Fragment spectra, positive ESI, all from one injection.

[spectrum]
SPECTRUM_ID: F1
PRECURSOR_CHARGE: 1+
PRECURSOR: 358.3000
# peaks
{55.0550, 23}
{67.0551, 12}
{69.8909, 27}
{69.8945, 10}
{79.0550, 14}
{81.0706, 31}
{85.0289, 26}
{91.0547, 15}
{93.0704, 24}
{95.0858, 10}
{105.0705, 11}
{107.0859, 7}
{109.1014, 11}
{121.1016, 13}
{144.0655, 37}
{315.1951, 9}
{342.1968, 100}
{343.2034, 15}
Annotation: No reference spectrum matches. No confident formula. Low-mass fragments fit 121.1016 C9H13+, 109.1014 C8H13+, 107.0859 C8H11+, 105.0705 C8H9+, 95.0858 C7H11+, 93.0704 C7H9+, 91.0547 C7H7+, 85.0289 C4H5O2+, 81.0706 C6H9+, 79.0550 C6H7+, 67.0551 C5H7+, 55.0550 C4H7+. Eluted at 5.7 min.

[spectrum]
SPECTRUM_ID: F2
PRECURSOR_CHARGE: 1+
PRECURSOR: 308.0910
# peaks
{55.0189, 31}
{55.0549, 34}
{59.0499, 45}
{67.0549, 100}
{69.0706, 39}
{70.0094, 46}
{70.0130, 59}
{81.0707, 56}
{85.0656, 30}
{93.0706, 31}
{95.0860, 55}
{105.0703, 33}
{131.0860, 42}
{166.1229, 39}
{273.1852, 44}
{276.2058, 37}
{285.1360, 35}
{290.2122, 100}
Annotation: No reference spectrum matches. No confident formula. Low-mass fragments fit 131.0860 C10H11+, 105.0703 C8H9+, 95.0860 C7H11+, 93.0706 C7H9+, 81.0707 C6H9+, 69.0706 C5H9+, 67.0549 C5H7+, 59.0499 C3H7O+, 55.0549 C4H7+, 55.0189 C3H3O+. Eluted at 5.7 min.

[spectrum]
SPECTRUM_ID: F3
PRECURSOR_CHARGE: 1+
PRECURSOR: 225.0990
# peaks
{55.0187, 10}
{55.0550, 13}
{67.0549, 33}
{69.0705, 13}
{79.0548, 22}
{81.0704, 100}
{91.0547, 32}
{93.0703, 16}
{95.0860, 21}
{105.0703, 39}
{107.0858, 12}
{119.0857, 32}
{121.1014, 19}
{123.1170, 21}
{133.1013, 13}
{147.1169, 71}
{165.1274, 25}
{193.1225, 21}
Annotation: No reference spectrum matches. No confident formula. Low-mass fragments fit 133.1013 C10H13+, 121.1014 C9H13+, 119.0857 C9H11+, 107.0858 C8H11+, 105.0703 C8H9+, 95.0860 C7H11+, 93.0703 C7H9+, 91.0547 C7H7+, 81.0704 C6H9+, 79.0548 C6H7+, 69.0705 C5H9+, 67.0549 C5H7+, 55.0550 C4H7+, 55.0187 C3H3O+. Eluted at 5.8 min.

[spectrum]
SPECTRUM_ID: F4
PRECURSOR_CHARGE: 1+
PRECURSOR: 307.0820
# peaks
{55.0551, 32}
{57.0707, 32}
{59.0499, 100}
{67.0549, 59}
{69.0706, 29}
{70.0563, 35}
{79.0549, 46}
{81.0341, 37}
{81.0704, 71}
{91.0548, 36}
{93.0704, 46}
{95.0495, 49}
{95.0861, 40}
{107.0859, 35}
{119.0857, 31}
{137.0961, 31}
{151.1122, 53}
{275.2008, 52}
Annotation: Tentative composition C15H15O7+. The call may need more than this one scan. (p = 0.58). Eluted at 5.7 min.
Assigned peaks: m/z 55.0551 C4H7+ | m/z 57.0707 C4H9+ | m/z 59.0499 C3H7O+ | m/z 67.0549 C5H7+ | m/z 69.0706 C5H9+ | m/z 79.0549 C6H7+ | m/z 81.0341 C5H5O+ | m/z 81.0704 C6H9+ | m/z 91.0548 C7H7+ | m/z 93.0704 C7H9+ | m/z 95.0495 C6H7O+ | m/z 95.0861 C7H11+ | m/z 107.0859 C8H11+ | m/z 119.0857 C9H11+

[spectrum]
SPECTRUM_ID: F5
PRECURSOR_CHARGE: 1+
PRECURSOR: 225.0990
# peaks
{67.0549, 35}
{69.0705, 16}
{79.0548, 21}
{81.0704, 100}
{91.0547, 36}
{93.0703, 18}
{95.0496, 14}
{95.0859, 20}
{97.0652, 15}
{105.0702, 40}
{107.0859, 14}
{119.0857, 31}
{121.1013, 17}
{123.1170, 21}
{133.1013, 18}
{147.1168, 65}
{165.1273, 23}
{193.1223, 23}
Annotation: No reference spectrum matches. No confident formula. Low-mass fragments fit 121.1013 C9H13+, 119.0857 C9H11+, 107.0859 C8H11+, 105.0702 C8H9+, 95.0859 C7H11+, 93.0703 C7H9+, 91.0547 C7H7+, 81.0704 C6H9+, 79.0548 C6H7+, 69.0705 C5H9+, 67.0549 C5H7+. Eluted at 5.7 min.

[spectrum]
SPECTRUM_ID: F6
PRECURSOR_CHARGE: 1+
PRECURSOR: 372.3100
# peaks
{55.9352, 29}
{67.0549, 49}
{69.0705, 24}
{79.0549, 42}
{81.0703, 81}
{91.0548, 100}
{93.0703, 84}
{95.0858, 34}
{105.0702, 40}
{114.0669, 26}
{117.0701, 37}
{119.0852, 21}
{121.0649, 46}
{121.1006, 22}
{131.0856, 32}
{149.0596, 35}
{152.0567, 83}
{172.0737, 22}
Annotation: Ion formula C21H42NO4+; adduct and structure open. A better scan would help confirm this. (p = 0.93). Eluted at 5.7 min.
Assigned peaks: m/z 67.0549 C5H7+ | m/z 69.0705 C5H9+ | m/z 79.0549 C6H7+ | m/z 81.0703 C6H9+ | m/z 91.0548 C7H7+ | m/z 93.0703 C7H9+ | m/z 95.0858 C7H11+ | m/z 105.0702 C8H9+ | m/z 117.0701 C9H9+ | m/z 119.0852 C9H11+ | m/z 121.0649 C8H9O+ | m/z 121.1006 C9H13+ | m/z 131.0856 C10H11+ | m/z 149.0596 C9H9O2+

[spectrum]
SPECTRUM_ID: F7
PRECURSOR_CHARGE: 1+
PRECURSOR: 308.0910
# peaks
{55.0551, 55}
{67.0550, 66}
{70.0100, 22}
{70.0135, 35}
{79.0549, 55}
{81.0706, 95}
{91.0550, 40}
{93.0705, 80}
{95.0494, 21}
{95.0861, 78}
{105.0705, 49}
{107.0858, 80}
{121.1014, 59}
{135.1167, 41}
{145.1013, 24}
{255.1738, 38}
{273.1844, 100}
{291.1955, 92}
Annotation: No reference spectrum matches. No confident formula. Low-mass fragments fit 145.1013 C11H13+, 121.1014 C9H13+, 107.0858 C8H11+, 105.0705 C8H9+, 95.0861 C7H11+, 93.0705 C7H9+, 91.0550 C7H7+, 81.0706 C6H9+, 79.0549 C6H7+, 67.0550 C5H7+, 55.0551 C4H7+. Eluted at 5.7 min.

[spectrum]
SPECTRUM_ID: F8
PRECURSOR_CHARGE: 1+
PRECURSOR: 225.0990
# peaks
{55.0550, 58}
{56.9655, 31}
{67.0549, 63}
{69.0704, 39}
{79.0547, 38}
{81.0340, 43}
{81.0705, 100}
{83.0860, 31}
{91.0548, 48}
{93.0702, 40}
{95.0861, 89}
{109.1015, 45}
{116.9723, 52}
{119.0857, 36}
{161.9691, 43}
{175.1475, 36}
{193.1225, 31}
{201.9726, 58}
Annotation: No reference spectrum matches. Candidate ion formulas, none certain: C9H13N4O3+, score 0.13. Low-mass fragments fit 119.0857 C9H11+, 109.1015 C8H13+, 95.0861 C7H11+, 93.0702 C7H9+, 91.0548 C7H7+, 83.0860 C6H11+, 81.0705 C6H9+, 79.0547 C6H7+, 69.0704 C5H9+, 67.0549 C5H7+, 55.0550 C4H7+. Eluted at 5.6 min.

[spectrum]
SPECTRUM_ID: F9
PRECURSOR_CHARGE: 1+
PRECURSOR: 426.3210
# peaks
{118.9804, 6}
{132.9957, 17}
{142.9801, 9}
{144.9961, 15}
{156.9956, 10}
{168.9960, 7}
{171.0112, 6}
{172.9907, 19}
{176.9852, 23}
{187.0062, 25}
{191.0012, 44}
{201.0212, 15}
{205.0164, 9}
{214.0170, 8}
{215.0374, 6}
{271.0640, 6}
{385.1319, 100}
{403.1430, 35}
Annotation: Ion formula C24H44NO5+; adduct and structure open. A better scan would help confirm this. Much of the strong signal is not assigned to this ion. Eluted at 5.7 min.

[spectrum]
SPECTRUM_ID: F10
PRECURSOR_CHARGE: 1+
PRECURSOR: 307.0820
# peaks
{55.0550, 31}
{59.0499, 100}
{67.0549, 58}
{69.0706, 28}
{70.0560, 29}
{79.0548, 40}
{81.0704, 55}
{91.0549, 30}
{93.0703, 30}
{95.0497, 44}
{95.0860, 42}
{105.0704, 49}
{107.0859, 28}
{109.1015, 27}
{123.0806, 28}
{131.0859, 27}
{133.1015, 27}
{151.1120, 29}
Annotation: Tentative composition C15H15O7+. The call may need more than this one scan. (p = 0.57). Eluted at 5.8 min.
Assigned peaks: m/z 55.0550 C4H7+ | m/z 59.0499 C3H7O+ | m/z 67.0549 C5H7+ | m/z 69.0706 C5H9+ | m/z 79.0548 C6H7+ | m/z 81.0704 C6H9+ | m/z 91.0549 C7H7+ | m/z 93.0703 C7H9+ | m/z 95.0497 C6H7O+ | m/z 95.0860 C7H11+ | m/z 105.0704 C8H9+ | m/z 107.0859 C8H11+ | m/z 123.0806 C8H11O+ | m/z 131.0859 C10H11+

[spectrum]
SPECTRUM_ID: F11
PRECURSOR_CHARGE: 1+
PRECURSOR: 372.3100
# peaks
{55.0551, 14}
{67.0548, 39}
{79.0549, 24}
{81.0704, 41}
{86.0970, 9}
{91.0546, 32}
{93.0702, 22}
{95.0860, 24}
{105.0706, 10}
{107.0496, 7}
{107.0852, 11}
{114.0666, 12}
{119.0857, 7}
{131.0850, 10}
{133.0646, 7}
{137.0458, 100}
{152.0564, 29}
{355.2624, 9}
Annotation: Ion formula C21H42NO4+; adduct and structure open. A better scan would help confirm this. (p = 0.91). Eluted at 5.7 min.
Assigned peaks: m/z 55.0551 C4H7+ | m/z 67.0548 C5H7+ | m/z 79.0549 C6H7+ | m/z 81.0704 C6H9+ | m/z 86.0970 C5H12N+ | m/z 91.0546 C7H7+ | m/z 93.0702 C7H9+ | m/z 95.0860 C7H11+ | m/z 105.0706 C8H9+ | m/z 107.0496 C7H7O+ | m/z 107.0852 C8H11+ | m/z 119.0857 C9H11+ | m/z 131.0850 C10H11+ | m/z 133.0646 C9H9O+

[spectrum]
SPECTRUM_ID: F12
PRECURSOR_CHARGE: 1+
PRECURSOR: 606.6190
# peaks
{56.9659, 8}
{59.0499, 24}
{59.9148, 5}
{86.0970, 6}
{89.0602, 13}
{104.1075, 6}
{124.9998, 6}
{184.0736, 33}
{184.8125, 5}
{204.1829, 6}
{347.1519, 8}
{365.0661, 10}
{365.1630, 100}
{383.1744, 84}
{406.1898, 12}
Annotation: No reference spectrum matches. No confident formula. Low-mass fragments fit 104.1075 C5H14NO+, 89.0602 C4H9O2+, 86.0970 C5H12N+, 59.0499 C3H7O+. Eluted at 5.7 min.

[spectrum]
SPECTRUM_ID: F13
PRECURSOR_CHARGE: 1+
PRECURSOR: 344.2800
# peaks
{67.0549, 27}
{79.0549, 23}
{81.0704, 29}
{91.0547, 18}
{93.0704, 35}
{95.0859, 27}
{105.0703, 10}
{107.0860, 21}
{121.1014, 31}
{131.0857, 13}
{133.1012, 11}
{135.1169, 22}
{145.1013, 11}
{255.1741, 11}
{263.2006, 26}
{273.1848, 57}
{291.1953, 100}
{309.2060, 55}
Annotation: Ion formula C19H38NO4+; adduct and structure open. A better scan would help confirm this. (p = 0.92). Eluted at 5.7 min.
Assigned peaks: m/z 67.0549 C5H7+ | m/z 79.0549 C6H7+ | m/z 81.0704 C6H9+ | m/z 91.0547 C7H7+ | m/z 93.0704 C7H9+ | m/z 95.0859 C7H11+ | m/z 105.0703 C8H9+ | m/z 107.0860 C8H11+ | m/z 121.1014 C9H13+ | m/z 131.0857 C10H11+ | m/z 133.1012 C10H13+ | m/z 135.1169 C10H15+ | m/z 145.1013 C11H13+ | m/z 263.2006 C17H27O2+ loss of C2H11NO2

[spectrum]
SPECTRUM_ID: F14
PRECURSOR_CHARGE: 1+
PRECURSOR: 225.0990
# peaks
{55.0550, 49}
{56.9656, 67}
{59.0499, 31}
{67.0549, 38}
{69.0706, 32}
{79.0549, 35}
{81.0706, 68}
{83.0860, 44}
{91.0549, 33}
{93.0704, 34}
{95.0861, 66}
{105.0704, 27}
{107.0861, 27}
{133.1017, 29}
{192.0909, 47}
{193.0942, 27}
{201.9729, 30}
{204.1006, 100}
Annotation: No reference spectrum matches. No confident formula. Low-mass fragments fit 133.1017 C10H13+, 107.0861 C8H11+, 105.0704 C8H9+, 95.0861 C7H11+, 93.0704 C7H9+, 91.0549 C7H7+, 83.0860 C6H11+, 81.0706 C6H9+, 79.0549 C6H7+, 69.0706 C5H9+, 67.0549 C5H7+, 59.0499 C3H7O+, 55.0550 C4H7+. Eluted at 5.7 min.

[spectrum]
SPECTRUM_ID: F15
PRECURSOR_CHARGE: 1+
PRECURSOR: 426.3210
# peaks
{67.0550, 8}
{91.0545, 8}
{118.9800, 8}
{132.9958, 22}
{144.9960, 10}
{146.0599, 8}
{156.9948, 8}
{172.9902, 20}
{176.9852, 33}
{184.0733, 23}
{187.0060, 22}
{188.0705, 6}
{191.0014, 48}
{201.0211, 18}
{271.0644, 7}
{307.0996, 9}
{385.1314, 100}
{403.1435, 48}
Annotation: Ion formula C24H44NO5+; adduct and structure open. A better scan would help confirm this. Much of the strong signal is not assigned to this ion. Eluted at 5.7 min.

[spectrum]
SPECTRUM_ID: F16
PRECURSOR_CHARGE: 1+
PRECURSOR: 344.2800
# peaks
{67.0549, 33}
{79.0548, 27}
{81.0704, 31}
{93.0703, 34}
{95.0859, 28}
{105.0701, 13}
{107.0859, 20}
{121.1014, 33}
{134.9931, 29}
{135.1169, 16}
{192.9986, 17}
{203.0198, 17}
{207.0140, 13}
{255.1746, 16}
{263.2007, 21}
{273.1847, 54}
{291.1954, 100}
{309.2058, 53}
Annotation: Ion formula C19H38NO4+; adduct and structure open. A better scan would help confirm this. (p = 0.92). Eluted at 5.7 min.
Assigned peaks: m/z 67.0549 C5H7+ | m/z 79.0548 C6H7+ | m/z 81.0704 C6H9+ | m/z 93.0703 C7H9+ | m/z 95.0859 C7H11+ | m/z 105.0701 C8H9+ | m/z 107.0859 C8H11+ | m/z 121.1014 C9H13+ | m/z 135.1169 C10H15+ | m/z 263.2007 C17H27O2+ loss of C2H11NO2

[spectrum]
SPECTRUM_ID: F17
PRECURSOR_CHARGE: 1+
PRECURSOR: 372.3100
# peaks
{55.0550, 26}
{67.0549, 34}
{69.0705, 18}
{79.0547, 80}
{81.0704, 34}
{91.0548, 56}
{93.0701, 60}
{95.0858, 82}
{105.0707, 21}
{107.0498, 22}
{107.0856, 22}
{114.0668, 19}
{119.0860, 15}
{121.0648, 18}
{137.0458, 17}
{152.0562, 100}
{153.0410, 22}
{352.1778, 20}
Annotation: Ion formula C21H42NO4+; adduct and structure open. A better scan would help confirm this. (p = 0.93). Eluted at 5.7 min.
Assigned peaks: m/z 55.0550 C4H7+ | m/z 67.0549 C5H7+ | m/z 69.0705 C5H9+ | m/z 79.0547 C6H7+ | m/z 81.0704 C6H9+ | m/z 91.0548 C7H7+ | m/z 93.0701 C7H9+ | m/z 95.0858 C7H11+ | m/z 105.0707 C8H9+ | m/z 107.0498 C7H7O+ | m/z 107.0856 C8H11+ | m/z 119.0860 C9H11+ | m/z 121.0648 C8H9O+

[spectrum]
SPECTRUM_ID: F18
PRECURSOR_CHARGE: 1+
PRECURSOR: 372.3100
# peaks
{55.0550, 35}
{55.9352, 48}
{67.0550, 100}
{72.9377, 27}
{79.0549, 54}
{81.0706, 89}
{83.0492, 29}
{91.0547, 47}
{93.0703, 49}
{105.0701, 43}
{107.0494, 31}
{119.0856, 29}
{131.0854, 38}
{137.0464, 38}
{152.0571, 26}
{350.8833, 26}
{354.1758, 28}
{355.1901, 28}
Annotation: Ion formula C21H42NO4+; adduct and structure open. A better scan would help confirm this. (p = 0.96). Eluted at 5.8 min.
Assigned peaks: m/z 55.0550 C4H7+ | m/z 67.0550 C5H7+ | m/z 79.0549 C6H7+ | m/z 81.0706 C6H9+ | m/z 83.0492 C5H7O+ | m/z 91.0547 C7H7+ | m/z 93.0703 C7H9+ | m/z 105.0701 C8H9+ | m/z 107.0494 C7H7O+ | m/z 119.0856 C9H11+ | m/z 131.0854 C10H11+

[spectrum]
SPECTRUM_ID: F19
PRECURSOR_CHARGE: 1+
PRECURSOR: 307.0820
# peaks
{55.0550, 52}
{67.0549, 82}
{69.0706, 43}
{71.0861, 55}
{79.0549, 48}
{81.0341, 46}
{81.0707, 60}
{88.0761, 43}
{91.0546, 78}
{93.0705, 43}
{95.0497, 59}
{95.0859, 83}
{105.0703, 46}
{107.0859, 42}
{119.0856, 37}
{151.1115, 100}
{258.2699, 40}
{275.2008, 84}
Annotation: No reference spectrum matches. No confident formula. Low-mass fragments fit 119.0856 C9H11+, 107.0859 C8H11+, 105.0703 C8H9+, 95.0859 C7H11+, 93.0705 C7H9+, 91.0546 C7H7+, 88.0761 C4H10NO+, 81.0707 C6H9+, 79.0549 C6H7+, 71.0861 C5H11+, 69.0706 C5H9+, 67.0549 C5H7+, 55.0550 C4H7+. Eluted at 5.7 min.

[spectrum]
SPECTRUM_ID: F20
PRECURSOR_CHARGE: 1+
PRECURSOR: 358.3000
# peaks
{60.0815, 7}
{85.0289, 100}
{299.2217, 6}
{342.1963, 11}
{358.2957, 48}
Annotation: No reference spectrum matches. No confident formula. Low-mass fragments fit 85.0289 C4H5O2+, 60.0815 C3H10N+. Eluted at 5.7 min.

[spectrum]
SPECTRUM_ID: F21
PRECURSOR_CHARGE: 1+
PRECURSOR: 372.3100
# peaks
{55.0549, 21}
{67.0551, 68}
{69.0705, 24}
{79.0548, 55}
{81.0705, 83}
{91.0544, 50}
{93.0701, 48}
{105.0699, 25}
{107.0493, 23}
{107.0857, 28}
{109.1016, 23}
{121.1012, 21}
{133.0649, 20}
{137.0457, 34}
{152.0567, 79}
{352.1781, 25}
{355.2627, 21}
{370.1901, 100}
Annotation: Tentative composition C21H42NO4+. (p = 0.68). Eluted at 5.7 min.
Assigned peaks: m/z 55.0549 C4H7+ | m/z 67.0551 C5H7+ | m/z 69.0705 C5H9+ | m/z 79.0548 C6H7+ | m/z 81.0705 C6H9+ | m/z 91.0544 C7H7+ | m/z 93.0701 C7H9+ | m/z 105.0699 C8H9+ | m/z 107.0493 C7H7O+ | m/z 107.0857 C8H11+ | m/z 109.1016 C8H13+ | m/z 121.1012 C9H13+ | m/z 133.0649 C9H9O+

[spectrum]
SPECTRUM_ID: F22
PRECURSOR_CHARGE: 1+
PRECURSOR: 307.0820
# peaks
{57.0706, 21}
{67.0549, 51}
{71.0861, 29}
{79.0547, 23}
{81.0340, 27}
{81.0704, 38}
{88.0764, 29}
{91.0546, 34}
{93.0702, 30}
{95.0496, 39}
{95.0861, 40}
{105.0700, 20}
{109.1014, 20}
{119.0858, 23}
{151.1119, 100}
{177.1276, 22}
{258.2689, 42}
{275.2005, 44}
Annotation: Tentative composition C15H15O7+. The call may need more than this one scan. (p = 0.56). Eluted at 5.6 min.
Assigned peaks: m/z 57.0706 C4H9+ | m/z 67.0549 C5H7+ | m/z 79.0547 C6H7+ | m/z 81.0340 C5H5O+ | m/z 81.0704 C6H9+ | m/z 91.0546 C7H7+ | m/z 93.0702 C7H9+ | m/z 95.0496 C6H7O+ | m/z 95.0861 C7H11+ | m/z 105.0700 C8H9+ | m/z 119.0858 C9H11+

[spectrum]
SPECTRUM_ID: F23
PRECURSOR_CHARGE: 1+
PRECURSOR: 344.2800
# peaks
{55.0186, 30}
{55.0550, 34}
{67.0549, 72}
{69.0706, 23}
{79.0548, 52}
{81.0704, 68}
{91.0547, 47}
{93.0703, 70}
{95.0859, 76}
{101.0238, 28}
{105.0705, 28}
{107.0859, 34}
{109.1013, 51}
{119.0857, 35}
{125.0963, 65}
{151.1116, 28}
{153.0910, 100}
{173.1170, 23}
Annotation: Tentative composition C19H38NO4+. (p = 0.84). Eluted at 5.6 min.
Assigned peaks: m/z 55.0186 C3H3O+ | m/z 55.0550 C4H7+ | m/z 67.0549 C5H7+ | m/z 69.0706 C5H9+ | m/z 79.0548 C6H7+ | m/z 81.0704 C6H9+ | m/z 91.0547 C7H7+ | m/z 93.0703 C7H9+ | m/z 95.0859 C7H11+ | m/z 101.0238 C4H5O3+ | m/z 105.0705 C8H9+ | m/z 107.0859 C8H11+ | m/z 109.1013 C8H13+ | m/z 119.0857 C9H11+ | m/z 125.0963 C8H13O+ | m/z 151.1116 C10H15O+ | m/z 153.0910 C9H13O2+ | m/z 173.1170 C9H17O3+

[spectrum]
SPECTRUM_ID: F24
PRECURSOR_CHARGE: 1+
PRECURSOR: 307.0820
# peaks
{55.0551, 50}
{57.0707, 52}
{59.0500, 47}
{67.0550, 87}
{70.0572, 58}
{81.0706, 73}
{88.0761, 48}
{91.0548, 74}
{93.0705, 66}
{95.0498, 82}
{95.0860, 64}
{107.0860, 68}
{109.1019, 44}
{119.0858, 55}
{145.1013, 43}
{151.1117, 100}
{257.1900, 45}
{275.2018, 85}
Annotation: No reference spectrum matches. No confident formula. Low-mass fragments fit 119.0858 C9H11+, 109.1019 C8H13+, 107.0860 C8H11+, 95.0860 C7H11+, 93.0705 C7H9+, 91.0548 C7H7+, 88.0761 C4H10NO+, 81.0706 C6H9+, 67.0550 C5H7+, 59.0500 C3H7O+, 57.0707 C4H9+, 55.0551 C4H7+. Eluted at 5.7 min.

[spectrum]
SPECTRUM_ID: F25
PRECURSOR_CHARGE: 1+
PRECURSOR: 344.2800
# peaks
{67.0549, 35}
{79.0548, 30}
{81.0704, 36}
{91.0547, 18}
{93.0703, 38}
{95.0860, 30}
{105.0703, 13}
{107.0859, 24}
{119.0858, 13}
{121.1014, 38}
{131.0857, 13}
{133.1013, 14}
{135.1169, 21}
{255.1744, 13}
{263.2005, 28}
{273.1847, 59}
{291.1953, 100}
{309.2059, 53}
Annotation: Ion formula C19H38NO4+; adduct and structure open. A better scan would help confirm this. (p = 0.96). Eluted at 5.7 min.
Assigned peaks: m/z 67.0549 C5H7+ | m/z 79.0548 C6H7+ | m/z 81.0704 C6H9+ | m/z 91.0547 C7H7+ | m/z 93.0703 C7H9+ | m/z 95.0860 C7H11+ | m/z 105.0703 C8H9+ | m/z 107.0859 C8H11+ | m/z 119.0858 C9H11+ | m/z 121.1014 C9H13+ | m/z 131.0857 C10H11+ | m/z 133.1013 C10H13+ | m/z 135.1169 C10H15+ | m/z 263.2005 C17H27O2+ loss of C2H11NO2

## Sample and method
Species: Papio
Instrument: Q Exactive
Study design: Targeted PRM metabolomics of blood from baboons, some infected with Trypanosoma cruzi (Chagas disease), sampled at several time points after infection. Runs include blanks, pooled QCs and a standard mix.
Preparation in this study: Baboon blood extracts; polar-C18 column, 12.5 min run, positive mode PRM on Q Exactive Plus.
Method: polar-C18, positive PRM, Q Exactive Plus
Material: blood
Title: Massive UTEP BB Pos PRM 04192019
